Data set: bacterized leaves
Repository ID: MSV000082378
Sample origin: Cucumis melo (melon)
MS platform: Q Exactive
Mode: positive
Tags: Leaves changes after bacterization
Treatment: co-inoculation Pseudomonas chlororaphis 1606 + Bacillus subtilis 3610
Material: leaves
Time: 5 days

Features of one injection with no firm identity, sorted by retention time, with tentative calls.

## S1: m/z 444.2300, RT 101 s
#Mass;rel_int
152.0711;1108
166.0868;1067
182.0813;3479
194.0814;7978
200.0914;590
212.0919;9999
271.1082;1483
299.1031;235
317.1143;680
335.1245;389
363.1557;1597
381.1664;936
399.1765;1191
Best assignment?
Small ions: 166.0868 C9H12NO2+, 152.0711 C8H10NO2+. No confident formula. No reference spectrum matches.

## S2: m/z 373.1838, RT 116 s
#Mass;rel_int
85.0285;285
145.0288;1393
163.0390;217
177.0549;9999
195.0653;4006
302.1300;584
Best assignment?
Ranked ion formulas (unconfirmed): C16H30NaO8+ (score 0.61, explains 83%). The first would be C16H30O8 as [M+Na]+. Assuming C16H30NaO8+: fragments: 195.0653 C10H11O4+, 177.0549 C10H9O3+, 145.0288 C9H5O2+. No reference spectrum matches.

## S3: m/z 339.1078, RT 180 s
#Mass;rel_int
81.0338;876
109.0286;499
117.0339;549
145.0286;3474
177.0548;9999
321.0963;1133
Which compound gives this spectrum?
[M+H-H2O]+ of C16H20O9; a weak lead is HY-N2723, COc1cc(C=CC(=O)OCC2OC(O)C(O)C(O)C2O)ccc1O or something close to it.
Structure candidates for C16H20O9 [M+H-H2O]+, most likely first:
- HY-N2723, COc1cc(C=CC(=O)OCC2OC(O)C(O)C(O)C2O)ccc1O, p=12%
- Feruloyl Hexoside, COc1cc(C=CC(=O)OC2OC(CO)C(O)C(O)C2O)ccc1O, p=12%
- other, p=76%
Peaks:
- 321.0963: C16H17O7+ (loss of H2O)
- 177.0548: C10H9O3+
- 145.0286: C9H5O2+
- 117.0339: C8H5O+
- 109.0286: C6H5O2+
- 81.0338: C5H5O+

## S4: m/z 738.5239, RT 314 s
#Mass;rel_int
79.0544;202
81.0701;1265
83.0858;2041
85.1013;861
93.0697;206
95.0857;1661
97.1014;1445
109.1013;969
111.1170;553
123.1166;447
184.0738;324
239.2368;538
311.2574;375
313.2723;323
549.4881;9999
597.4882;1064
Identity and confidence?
Small ions: 111.1170 C8H15+, 109.1013 C8H13+, 97.1014 C7H13+, 95.0857 C7H11+, 85.1013 C6H13+, 83.0858 C6H11+, 81.0701 C6H9+. No confident formula. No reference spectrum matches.

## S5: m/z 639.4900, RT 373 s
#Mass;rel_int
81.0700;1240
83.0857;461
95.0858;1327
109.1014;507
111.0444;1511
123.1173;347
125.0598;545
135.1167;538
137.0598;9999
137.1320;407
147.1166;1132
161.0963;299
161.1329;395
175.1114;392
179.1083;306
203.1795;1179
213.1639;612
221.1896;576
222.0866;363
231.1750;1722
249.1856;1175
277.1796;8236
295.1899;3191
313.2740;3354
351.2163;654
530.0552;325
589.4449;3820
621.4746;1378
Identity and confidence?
Small ions: 147.1166 C11H15+, 135.1167 C10H15+, 125.0598 C7H9O2+, 111.0444 C6H7O2+, 109.1014 C8H13+, 95.0858 C7H11+, 81.0700 C6H9+. No confident formula. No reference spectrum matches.
